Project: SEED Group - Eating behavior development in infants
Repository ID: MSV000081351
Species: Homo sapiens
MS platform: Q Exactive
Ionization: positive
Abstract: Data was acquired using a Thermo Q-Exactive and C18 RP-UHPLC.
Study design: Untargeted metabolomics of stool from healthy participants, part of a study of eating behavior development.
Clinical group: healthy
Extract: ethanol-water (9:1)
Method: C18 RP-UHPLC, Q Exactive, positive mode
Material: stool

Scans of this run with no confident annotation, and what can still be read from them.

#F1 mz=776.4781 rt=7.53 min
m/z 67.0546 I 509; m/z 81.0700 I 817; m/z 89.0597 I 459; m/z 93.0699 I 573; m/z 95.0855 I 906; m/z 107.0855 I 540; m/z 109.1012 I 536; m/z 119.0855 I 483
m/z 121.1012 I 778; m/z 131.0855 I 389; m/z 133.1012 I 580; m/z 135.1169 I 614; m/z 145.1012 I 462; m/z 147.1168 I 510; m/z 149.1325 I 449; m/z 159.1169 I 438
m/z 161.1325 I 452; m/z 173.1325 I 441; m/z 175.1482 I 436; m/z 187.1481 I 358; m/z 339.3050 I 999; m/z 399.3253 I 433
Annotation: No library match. No confident formula. Small ions: 173.1325 C13H17+, 161.1325 C12H17+, 159.1169 C12H15+, 149.1325 C11H17+, 147.1168 C11H15+, 145.1012 C11H13+, 135.1169 C10H15+, 131.0855 C10H11+, 119.0855 C9H11+, 109.1012 C8H13+, 107.0855 C8H11+, 95.0855 C7H11+, 93.0699 C7H9+, 89.0597 C4H9O2+, 81.0700 C6H9+, 67.0546 C5H7+.

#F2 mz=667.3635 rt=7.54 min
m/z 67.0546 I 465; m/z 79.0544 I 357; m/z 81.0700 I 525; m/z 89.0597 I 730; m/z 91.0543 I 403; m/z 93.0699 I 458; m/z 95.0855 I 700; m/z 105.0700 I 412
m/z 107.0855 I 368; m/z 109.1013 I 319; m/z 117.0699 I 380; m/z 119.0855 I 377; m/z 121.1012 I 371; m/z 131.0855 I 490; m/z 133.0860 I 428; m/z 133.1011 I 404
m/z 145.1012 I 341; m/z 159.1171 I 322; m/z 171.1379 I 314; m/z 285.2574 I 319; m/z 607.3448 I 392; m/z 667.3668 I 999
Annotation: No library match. Ranked ion formulas (unconfirmed): C30H55N2O14+, score 0.19. Mass differences fit C2H4O2 to 607.3448. Small ions: 171.1379 C10H19O2+, 159.1171 C12H15+, 145.1012 C11H13+, 131.0855 C10H11+, 119.0855 C9H11+, 117.0699 C9H9+, 109.1013 C8H13+, 107.0855 C8H11+, 105.0700 C8H9+, 95.0855 C7H11+, 93.0699 C7H9+, 91.0543 C7H7+, 89.0597 C4H9O2+, 81.0700 C6H9+, 79.0544 C6H7+, 67.0546 C5H7+.

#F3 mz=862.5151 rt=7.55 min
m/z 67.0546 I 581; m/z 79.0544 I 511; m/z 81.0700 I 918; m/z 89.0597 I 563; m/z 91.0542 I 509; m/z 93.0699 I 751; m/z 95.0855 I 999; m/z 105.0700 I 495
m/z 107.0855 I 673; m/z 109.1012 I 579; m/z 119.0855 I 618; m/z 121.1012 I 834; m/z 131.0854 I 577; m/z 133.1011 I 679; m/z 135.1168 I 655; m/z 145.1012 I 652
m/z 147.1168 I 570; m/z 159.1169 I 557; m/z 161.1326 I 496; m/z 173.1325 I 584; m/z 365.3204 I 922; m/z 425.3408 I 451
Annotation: C43H76NO16+; most likely C43H72O16 as [M+NH4]+. No structure assigned. Confidence 0.81.
Annotated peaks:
- 67.0546 = C5H7+
- 79.0544 = C6H7+
- 81.0700 = C6H9+
- 89.0597 = C4H9O2+
- 91.0542 = C7H7+
- 93.0699 = C7H9+
- 95.0855 = C7H11+
- 105.0700 = C8H9+
- 107.0855 = C8H11+
- 109.1012 = C8H13+
- 119.0855 = C9H11+
- 131.0854 = C10H11+
- 135.1168 = C10H15+
- 145.1012 = C11H13+
- 147.1168 = C11H15+
- 159.1169 = C12H15+
- 161.1326 = C12H17+
- 173.1325 = C13H17+
- 365.3204 = C27H41+
- 425.3408 = C29H45O2+

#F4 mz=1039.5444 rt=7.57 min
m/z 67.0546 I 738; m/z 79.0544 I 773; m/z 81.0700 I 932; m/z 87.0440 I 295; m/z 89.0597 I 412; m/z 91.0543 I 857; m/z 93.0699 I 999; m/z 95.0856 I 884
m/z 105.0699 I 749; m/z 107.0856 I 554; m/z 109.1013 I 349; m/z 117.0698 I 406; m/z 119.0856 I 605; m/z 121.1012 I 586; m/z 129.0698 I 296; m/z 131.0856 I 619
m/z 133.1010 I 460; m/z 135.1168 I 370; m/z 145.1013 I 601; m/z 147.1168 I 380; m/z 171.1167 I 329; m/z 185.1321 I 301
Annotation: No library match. No confident formula. Small ions: 171.1167 C13H15+, 147.1168 C11H15+, 145.1013 C11H13+, 135.1168 C10H15+, 131.0856 C10H11+, 129.0698 C10H9+, 119.0856 C9H11+, 117.0698 C9H9+, 109.1013 C8H13+, 107.0856 C8H11+, 105.0699 C8H9+, 95.0856 C7H11+, 93.0699 C7H9+, 91.0543 C7H7+, 89.0597 C4H9O2+, 87.0440 C4H7O2+, 81.0700 C6H9+, 79.0544 C6H7+, 67.0546 C5H7+.

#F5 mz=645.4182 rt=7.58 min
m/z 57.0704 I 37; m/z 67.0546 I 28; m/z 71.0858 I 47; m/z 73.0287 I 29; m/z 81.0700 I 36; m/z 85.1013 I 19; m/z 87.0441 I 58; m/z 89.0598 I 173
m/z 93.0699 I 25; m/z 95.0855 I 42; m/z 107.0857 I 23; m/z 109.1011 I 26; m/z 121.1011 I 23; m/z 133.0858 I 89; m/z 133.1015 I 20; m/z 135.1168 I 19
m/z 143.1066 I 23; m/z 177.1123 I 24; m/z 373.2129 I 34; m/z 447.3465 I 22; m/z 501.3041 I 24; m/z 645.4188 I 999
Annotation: C32H62NaO11+; most likely C32H62O11 as [M+Na]+. No structure assigned. Another ion of the same compound would help confirm this. Confidence 0.82.
Annotated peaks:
- 57.0704 = C4H9+
- 67.0546 = C5H7+
- 71.0858 = C5H11+
- 73.0287 = C3H5O2+
- 81.0700 = C6H9+
- 85.1013 = C6H13+
- 87.0441 = C4H7O2+
- 89.0598 = C4H9O2+
- 93.0699 = C7H9+
- 95.0855 = C7H11+
- 107.0857 = C8H11+
- 109.1011 = C8H13+
- 135.1168 = C10H15+
- 143.1066 = C8H15O2+
- 177.1123 = C8H17O4+
- 501.3041 = C24H46NaO9+
- 645.4188 = C32H62NaO11+ precursor

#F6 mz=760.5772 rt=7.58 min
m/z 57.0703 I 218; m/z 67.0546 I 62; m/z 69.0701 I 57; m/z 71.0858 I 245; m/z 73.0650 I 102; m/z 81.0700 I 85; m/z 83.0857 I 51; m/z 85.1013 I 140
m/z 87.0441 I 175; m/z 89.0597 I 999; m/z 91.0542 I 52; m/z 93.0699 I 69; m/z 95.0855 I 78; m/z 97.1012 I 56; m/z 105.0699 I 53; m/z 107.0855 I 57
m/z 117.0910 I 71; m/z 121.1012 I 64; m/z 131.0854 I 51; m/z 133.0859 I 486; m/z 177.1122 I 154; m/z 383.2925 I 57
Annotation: [M+NH4]+ of C38H78O13; a weak lead is CCCCCCCCCCCCCCOCCOCCOCCOCCOCCOCCOCCOCCOCCOCCOCCOCCO or something close to it. Likely class: Organooxygen compounds. Confidence 0.51.
Candidates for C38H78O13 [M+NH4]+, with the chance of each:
- CCCCCCCCCCCCCCOCCOCCOCCOCCOCCOCCOCCOCCOCCOCCOCCOCCO, p=0.32
- not listed, p=0.68
Annotated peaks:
- 57.0703 = C4H9+
- 67.0546 = C5H7+
- 69.0701 = C5H9+
- 71.0858 = C5H11+
- 73.0650 = C4H9O+
- 81.0700 = C6H9+
- 83.0857 = C6H11+
- 85.1013 = C6H13+
- 87.0441 = C4H7O2+
- 89.0597 = C4H9O2+
- 91.0542 = C7H7+
- 93.0699 = C7H9+
- 95.0855 = C7H11+
- 97.1012 = C7H13+
- 105.0699 = C8H9+
- 107.0855 = C8H11+
- 117.0910 = C6H13O2+
- 131.0854 = C10H11+
- 177.1122 = C8H17O4+

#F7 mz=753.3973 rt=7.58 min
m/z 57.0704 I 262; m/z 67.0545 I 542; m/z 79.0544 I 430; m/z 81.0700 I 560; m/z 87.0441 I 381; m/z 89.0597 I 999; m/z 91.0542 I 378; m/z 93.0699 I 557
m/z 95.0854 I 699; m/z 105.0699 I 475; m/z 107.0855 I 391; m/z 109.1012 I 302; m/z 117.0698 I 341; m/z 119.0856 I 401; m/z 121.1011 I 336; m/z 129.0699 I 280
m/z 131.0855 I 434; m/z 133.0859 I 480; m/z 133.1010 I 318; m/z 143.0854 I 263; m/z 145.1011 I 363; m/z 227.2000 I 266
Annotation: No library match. No confident formula. Small ions: 145.1011 C11H13+, 143.0854 C11H11+, 131.0855 C10H11+, 129.0699 C10H9+, 119.0856 C9H11+, 117.0698 C9H9+, 109.1012 C8H13+, 107.0855 C8H11+, 105.0699 C8H9+, 95.0854 C7H11+, 93.0699 C7H9+, 91.0542 C7H7+, 89.0597 C4H9O2+, 87.0441 C4H7O2+, 81.0700 C6H9+, 79.0544 C6H7+, 67.0545 C5H7+, 57.0704 C4H9+.

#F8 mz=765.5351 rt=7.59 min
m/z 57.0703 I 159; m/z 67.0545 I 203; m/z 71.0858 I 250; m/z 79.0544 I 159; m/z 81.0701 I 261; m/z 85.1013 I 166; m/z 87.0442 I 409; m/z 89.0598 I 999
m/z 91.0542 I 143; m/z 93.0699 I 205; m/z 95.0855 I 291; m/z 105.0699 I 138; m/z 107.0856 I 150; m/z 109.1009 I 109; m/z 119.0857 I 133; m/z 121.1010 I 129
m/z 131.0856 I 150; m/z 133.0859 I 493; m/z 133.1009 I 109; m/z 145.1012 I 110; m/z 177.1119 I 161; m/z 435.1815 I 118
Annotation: [M+Na]+ of C38H78O13; a weak lead is CCCCCCCCCCCCCCOCCOCCOCCOCCOCCOCCOCCOCCOCCOCCOCCOCCO or something close to it. Another ion of the same compound would help confirm this. Confidence 0.50.
Annotated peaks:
- 57.0703 = C4H9+
- 67.0545 = C5H7+
- 71.0858 = C5H11+
- 79.0544 = C6H7+
- 81.0701 = C6H9+
- 85.1013 = C6H13+
- 87.0442 = C4H7O2+
- 89.0598 = C4H9O2+
- 91.0542 = C7H7+
- 93.0699 = C7H9+
- 95.0855 = C7H11+
- 105.0699 = C8H9+
- 107.0856 = C8H11+
- 109.1009 = C8H13+
- 119.0857 = C9H11+
- 131.0856 = C10H11+
- 145.1012 = C11H13+
- 177.1119 = C8H17O4+

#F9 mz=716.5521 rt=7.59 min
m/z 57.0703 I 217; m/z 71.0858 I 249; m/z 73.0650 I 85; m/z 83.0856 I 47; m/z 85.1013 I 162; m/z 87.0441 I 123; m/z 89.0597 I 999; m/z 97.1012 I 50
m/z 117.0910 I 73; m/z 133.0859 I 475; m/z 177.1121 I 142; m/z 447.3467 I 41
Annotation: [M+NH4]+ of C36H74O12; a weak lead is CCCCCCCCCCCCCCOCCOCCOCCOCCOCCOCCOCCOCCOCCOCCOCCO or something close to it. Likely class: Organooxygen compounds. Confidence 0.56.
Candidates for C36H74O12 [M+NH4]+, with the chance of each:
- CCCCCCCCCCCCCCOCCOCCOCCOCCOCCOCCOCCOCCOCCOCCOCCO, p=0.56
- not listed, p=0.44
Annotated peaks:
- 57.0703 = C4H9+
- 71.0858 = C5H11+
- 73.0650 = C4H9O+
- 83.0856 = C6H11+
- 85.1013 = C6H13+
- 87.0441 = C4H7O2+
- 89.0597 = C4H9O2+
- 97.1012 = C7H13+
- 117.0910 = C6H13O2+
- 177.1121 = C8H17O4+

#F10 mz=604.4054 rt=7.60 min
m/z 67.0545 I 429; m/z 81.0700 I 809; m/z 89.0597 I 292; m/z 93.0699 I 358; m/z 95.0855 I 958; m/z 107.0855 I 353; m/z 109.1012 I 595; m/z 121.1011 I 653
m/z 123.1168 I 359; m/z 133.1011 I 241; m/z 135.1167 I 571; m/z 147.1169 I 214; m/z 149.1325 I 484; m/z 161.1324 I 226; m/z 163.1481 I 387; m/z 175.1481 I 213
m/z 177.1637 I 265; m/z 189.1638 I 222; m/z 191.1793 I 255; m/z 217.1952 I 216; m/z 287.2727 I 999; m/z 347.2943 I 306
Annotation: Best ion formula, uncertain: C31H58NO10+. Confidence 0.56.
Annotated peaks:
- 67.0545 = C5H7+
- 81.0700 = C6H9+
- 89.0597 = C4H9O2+
- 93.0699 = C7H9+
- 95.0855 = C7H11+
- 107.0855 = C8H11+
- 109.1012 = C8H13+
- 123.1168 = C9H15+
- 135.1167 = C10H15+
- 147.1169 = C11H15+
- 149.1325 = C11H17+
- 161.1324 = C12H17+
- 163.1481 = C12H19+
- 175.1481 = C13H19+
- 177.1637 = C13H21+
- 189.1638 = C14H21+
- 191.1793 = C14H23+
- 217.1952 = C16H25+
- 287.2727 = C21H35+
- 347.2943 = C23H39O2+

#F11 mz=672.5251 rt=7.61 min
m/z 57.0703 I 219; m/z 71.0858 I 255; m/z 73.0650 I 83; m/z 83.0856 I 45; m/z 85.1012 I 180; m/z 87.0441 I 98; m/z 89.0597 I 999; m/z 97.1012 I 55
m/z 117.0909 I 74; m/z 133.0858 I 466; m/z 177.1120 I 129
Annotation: [M+NH4]+ of C34H70O11; a weak lead is CCCCCCCCCCCCCCOCCOCCOCCOCCOCCOCCOCCOCCOCCOCCO or something close to it. Likely class: Organooxygen compounds. Confidence 0.59.
Candidates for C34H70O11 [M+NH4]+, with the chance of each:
- CCCCCCCCCCCCCCOCCOCCOCCOCCOCCOCCOCCOCCOCCOCCO, p=0.59
- not listed, p=0.41
Annotated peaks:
- 57.0703 = C4H9+
- 71.0858 = C5H11+
- 73.0650 = C4H9O+
- 83.0856 = C6H11+
- 85.1012 = C6H13+
- 87.0441 = C4H7O2+
- 89.0597 = C4H9O2+
- 97.1012 = C7H13+
- 117.0909 = C6H13O2+
- 177.1120 = C8H17O4+

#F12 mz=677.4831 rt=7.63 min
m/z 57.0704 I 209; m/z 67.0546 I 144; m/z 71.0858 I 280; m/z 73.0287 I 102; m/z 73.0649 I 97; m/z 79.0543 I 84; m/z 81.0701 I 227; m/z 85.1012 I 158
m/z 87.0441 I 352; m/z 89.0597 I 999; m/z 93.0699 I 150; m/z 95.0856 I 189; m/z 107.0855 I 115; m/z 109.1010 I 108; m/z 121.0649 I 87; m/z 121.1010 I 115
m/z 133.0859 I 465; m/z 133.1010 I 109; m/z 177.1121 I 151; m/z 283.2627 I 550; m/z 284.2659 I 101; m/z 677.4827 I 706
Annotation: C34H70NaO11+; most likely C34H70O11 as [M+Na]+. No structure assigned. Another ion of the same compound would help confirm this. Confidence 0.71.
Annotated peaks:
- 57.0704 = C4H9+
- 67.0546 = C5H7+
- 71.0858 = C5H11+
- 73.0287 = C3H5O2+
- 73.0649 = C4H9O+
- 79.0543 = C6H7+
- 81.0701 = C6H9+
- 85.1012 = C6H13+
- 87.0441 = C4H7O2+
- 89.0597 = C4H9O2+
- 93.0699 = C7H9+
- 95.0856 = C7H11+
- 107.0855 = C8H11+
- 109.1010 = C8H13+
- 121.0649 = C8H9O+
- 177.1121 = C8H17O4+
- 283.2627 = C18H35O2+
- 677.4827 = C34H70NaO11+ precursor

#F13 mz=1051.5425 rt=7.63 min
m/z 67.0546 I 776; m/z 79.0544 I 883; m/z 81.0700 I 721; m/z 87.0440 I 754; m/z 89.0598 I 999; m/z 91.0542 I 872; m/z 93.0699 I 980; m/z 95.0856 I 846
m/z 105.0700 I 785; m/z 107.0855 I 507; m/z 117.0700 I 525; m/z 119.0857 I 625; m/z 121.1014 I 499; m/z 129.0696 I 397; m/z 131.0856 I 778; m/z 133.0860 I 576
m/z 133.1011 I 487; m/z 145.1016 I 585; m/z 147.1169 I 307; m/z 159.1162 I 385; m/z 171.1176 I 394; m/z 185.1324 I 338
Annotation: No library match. No confident formula. Small ions: 159.1162 C12H15+, 147.1169 C11H15+, 145.1016 C11H13+, 131.0856 C10H11+, 129.0696 C10H9+, 119.0857 C9H11+, 117.0700 C9H9+, 107.0855 C8H11+, 105.0700 C8H9+, 95.0856 C7H11+, 93.0699 C7H9+, 91.0542 C7H7+, 89.0598 C4H9O2+, 87.0440 C4H7O2+, 81.0700 C6H9+, 79.0544 C6H7+, 67.0546 C5H7+.

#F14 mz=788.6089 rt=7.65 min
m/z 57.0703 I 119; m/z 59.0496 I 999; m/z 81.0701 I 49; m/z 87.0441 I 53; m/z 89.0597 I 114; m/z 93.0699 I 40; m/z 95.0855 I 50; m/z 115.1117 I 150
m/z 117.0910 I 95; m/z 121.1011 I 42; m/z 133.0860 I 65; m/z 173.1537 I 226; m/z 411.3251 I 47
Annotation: C40H86NO13+; most likely C40H82O13 as [M+NH4]+. No structure assigned. Likely class: Organooxygen compounds. Confidence 0.84.
Candidates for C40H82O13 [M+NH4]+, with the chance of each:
- CCCCOCC(C)OCC(C)OCC(C)OCC(C)OCC(C)OCC(C)OCC(C)OCC(C)OCC(C)OCC(C)OCC(C)OCC(C)O, p=0.40
- CCCCOC(C)COC(C)COC(C)COC(C)COC(C)COC(C)COC(C)COC(C)COC(C)COC(C)COC(C)COC(C)CO, p=0.26
- not listed, p=0.34
Annotated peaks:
- 57.0703 = C4H9+
- 59.0496 = C3H7O+
- 81.0701 = C6H9+
- 87.0441 = C4H7O2+
- 89.0597 = C4H9O2+
- 93.0699 = C7H9+
- 95.0855 = C7H11+
- 115.1117 = C7H15O+
- 117.0910 = C6H13O2+
- 173.1537 = C10H21O2+
- 411.3251 = C28H43O2+

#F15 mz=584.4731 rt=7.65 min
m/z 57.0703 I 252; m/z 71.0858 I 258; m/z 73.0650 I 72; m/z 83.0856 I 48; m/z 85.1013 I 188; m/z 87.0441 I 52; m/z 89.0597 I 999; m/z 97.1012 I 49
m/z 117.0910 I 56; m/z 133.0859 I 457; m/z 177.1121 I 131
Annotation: [M+NH4]+ of C30H62O9; a weak lead is CCCCCCCCCCCCCCOCCOCCOCCOCCOCCOCCOCCOCCO or something close to it. Likely class: Organooxygen compounds. Confidence 0.50.
Candidates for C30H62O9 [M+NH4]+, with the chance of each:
- CCCCCCCCCCCCCCOCCOCCOCCOCCOCCOCCOCCOCCO, p=0.50
- not listed, p=0.50
Annotated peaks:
- 57.0703 = C4H9+
- 71.0858 = C5H11+
- 73.0650 = C4H9O+
- 83.0856 = C6H11+
- 85.1013 = C6H13+
- 87.0441 = C4H7O2+
- 89.0597 = C4H9O2+
- 97.1012 = C7H13+
- 117.0910 = C6H13O2+
- 177.1121 = C8H17O4+
